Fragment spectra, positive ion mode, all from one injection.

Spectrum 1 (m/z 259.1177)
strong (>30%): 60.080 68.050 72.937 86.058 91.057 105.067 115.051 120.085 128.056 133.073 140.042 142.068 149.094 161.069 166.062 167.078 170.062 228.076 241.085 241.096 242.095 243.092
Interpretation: Mass differences fit CH5N to 228.076. Tentative formulas, best first: C13H15N4O2+ 0.79. Top candidate: [M+H]+ of C13H14N4O2. Assuming C13H15N4O2+: peaks explained: 228.076 C12H10N3O2+, 166.062 C7H8N3O2+, 115.051 C4H7N2O2+, 105.067 C3H9N2O2+, 68.050 C4H6N+, 60.080 C3H10N+. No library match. tR 1.6 min.

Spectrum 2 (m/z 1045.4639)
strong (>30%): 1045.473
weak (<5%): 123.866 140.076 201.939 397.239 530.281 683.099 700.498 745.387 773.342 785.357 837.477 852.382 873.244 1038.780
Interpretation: Ion formula C46H77O26+; adduct and structure open. This ion alone may not settle the call. tR 1.6 min.

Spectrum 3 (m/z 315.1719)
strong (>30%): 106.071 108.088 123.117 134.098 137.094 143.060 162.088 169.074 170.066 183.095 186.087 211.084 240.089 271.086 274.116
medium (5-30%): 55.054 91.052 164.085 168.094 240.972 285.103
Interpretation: Best ion formula, uncertain: C18H28KO2+. This ion alone may not settle the call. Much of the strong signal is not assigned to this ion. tR 1.7 min.

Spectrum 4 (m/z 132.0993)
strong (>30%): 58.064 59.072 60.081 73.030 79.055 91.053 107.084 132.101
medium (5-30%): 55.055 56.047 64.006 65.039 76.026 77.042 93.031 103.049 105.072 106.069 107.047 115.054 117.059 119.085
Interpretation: Fragments with one fitting formula: 60.081 C3H10N+, 58.064 C3H8N+. Formula: undetermined. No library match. tR 1.7 min.

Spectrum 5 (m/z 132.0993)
strong (>30%): 58.065 [C3H8N+ (C3H6O2 lost)] 77.038
medium (5-30%): 51.023 [C4H3+ (C2H11NO2 lost)] 53.039 [C4H5+ (C2H9NO2 lost)] 55.021 59.073 60.080 [C3H10N+ (C3H4O2 lost)] 65.038 [C5H5+ (CH9NO2 lost)] 79.054 [C6H7+ (2 H2O + NH3 lost)] 89.943 90.040 91.054 92.057 118.061
weak (<5%): 52.031 53.938 72.078 73.026 78.039 89.036 117.071
Interpretation: Likely formula C6H13NO2 ([M+H]+, ion C6H14NO2+). Confidence 0.84. tR 1.7 min.
Possible structures for C6H13NO2 [M+H]+ (probability): Alanine betaine, CC(C(=O)[O-])[N+](C)(C)C 0.10; not listed 0.90

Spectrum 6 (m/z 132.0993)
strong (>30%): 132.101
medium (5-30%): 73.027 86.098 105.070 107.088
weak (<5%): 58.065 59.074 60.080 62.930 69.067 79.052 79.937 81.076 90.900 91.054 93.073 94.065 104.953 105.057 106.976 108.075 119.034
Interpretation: Mass differences fit C3H9N to 73.027. Fragments with one fitting formula: 73.027 C3H5O2+, 58.065 C3H8N+. Formula: undetermined. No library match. tR 1.7 min.

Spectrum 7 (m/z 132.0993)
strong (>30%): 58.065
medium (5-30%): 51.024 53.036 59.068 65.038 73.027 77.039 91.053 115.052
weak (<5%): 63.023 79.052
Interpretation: Fragments with one fitting formula: 73.027 C3H5O2+, 58.065 C3H8N+. Formula: undetermined. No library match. tR 1.7 min.

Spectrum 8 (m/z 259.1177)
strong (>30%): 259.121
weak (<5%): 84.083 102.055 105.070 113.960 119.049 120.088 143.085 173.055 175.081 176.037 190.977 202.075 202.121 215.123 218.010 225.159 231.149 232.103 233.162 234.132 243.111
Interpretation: Fragments with one fitting formula: 105.070 C8H9+, 102.055 C4H8NO2+. Tentative formulas, best first: C13H15N4O2+ 0.13. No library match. tR 1.6 min.

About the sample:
Organism: Antarctic bacteria
Instrument: Agilent QTOF
Sample metadata: treatment: sodium nitroprusside (SNP); medium: CGA
Dataset: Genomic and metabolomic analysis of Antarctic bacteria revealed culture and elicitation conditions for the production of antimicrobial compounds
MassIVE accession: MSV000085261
